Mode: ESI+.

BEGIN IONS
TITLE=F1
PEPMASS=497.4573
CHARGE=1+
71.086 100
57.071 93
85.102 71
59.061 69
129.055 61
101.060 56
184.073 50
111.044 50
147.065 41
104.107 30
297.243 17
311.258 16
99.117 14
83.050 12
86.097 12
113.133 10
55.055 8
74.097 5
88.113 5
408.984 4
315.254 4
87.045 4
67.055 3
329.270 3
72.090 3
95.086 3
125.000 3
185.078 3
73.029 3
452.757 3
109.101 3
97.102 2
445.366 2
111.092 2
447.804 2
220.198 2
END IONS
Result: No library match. No confident formula. Fragments with one fitting formula: 113.133 C8H17+, 104.107 C5H14NO+, 99.117 C7H15+, 86.097 C5H12N+, 85.102 C6H13+, 71.086 C5H11+, 59.061 C2H7N2+, 57.071 C4H9+, 55.055 C4H7+. Possible markers: 104.107 (choline). Retention time: 2.7 min.

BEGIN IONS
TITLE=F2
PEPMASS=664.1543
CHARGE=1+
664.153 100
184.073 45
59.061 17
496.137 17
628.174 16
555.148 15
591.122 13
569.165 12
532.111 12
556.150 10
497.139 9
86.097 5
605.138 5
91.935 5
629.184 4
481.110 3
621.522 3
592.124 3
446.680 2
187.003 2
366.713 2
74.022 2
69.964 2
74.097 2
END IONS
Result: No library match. No confident formula. Fragments with one fitting formula: 86.097 C5H12N+, 59.061 C2H7N2+. Retention time: 2.7 min.

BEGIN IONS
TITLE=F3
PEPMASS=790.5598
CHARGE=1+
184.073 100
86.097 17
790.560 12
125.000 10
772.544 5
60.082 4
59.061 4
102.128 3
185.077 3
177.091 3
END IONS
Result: Tentatively the lipid PC 34:2;O2 (C42H80NO10P, [M+H]+). Estimated probability 0.63. Retention time: 2.7 min.
Peak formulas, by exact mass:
- m/z 790.560 precursor
- m/z 184.073 C5H15NO4P+
- m/z 125.000 C2H6O4P+
- m/z 86.097 C5H12N+
- m/z 60.082 C3H10N+

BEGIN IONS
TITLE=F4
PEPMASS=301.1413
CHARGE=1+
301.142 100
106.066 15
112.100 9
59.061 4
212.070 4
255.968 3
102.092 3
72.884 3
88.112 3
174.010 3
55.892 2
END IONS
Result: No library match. Formula candidates: C14H17N6O2+, score 0.09. Fragments with one fitting formula: 106.066 C7H8N+, 88.112 C5H14N+, 59.061 C2H7N2+. Retention time: 2.7 min.

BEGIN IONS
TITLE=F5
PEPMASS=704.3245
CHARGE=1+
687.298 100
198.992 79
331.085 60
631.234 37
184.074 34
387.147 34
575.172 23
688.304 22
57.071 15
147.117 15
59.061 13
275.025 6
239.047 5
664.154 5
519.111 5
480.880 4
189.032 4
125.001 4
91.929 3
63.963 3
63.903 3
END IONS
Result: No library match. No confident formula. Mass differences fit NH3 to 687.298. Fragments with one fitting formula: 147.117 C11H15+, 59.061 C2H7N2+, 57.071 C4H9+. Retention time: 2.8 min.

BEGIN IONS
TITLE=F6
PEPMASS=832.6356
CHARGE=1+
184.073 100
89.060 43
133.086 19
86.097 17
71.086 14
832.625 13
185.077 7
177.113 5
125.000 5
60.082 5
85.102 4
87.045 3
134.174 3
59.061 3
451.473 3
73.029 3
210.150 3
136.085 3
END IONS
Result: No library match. No confident formula. Fragments with one fitting formula: 89.060 C4H9O2+, 86.097 C5H12N+, 71.086 C5H11+. Possible markers: 89.060 (polyethylene glycol unit). Retention time: 2.8 min.

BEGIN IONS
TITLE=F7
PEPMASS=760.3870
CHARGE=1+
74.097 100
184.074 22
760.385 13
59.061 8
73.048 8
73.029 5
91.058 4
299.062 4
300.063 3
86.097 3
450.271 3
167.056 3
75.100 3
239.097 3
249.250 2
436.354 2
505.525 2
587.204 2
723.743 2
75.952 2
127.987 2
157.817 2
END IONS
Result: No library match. No confident formula. Fragments with one fitting formula: 74.097 C4H12N+, 59.061 C2H7N2+. Retention time: 2.8 min.

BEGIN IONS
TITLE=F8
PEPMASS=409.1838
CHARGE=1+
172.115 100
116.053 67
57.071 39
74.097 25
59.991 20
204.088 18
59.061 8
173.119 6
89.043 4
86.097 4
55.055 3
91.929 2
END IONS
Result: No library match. No confident formula. Fragments with one fitting formula: 74.097 C4H12N+, 59.061 C2H7N2+, 57.071 C4H9+. Retention time: 2.9 min.

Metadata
Run type: pooled QC
Project: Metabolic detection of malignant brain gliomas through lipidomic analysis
Tags: Malignant brain gliomas, Lipidomics
Accession: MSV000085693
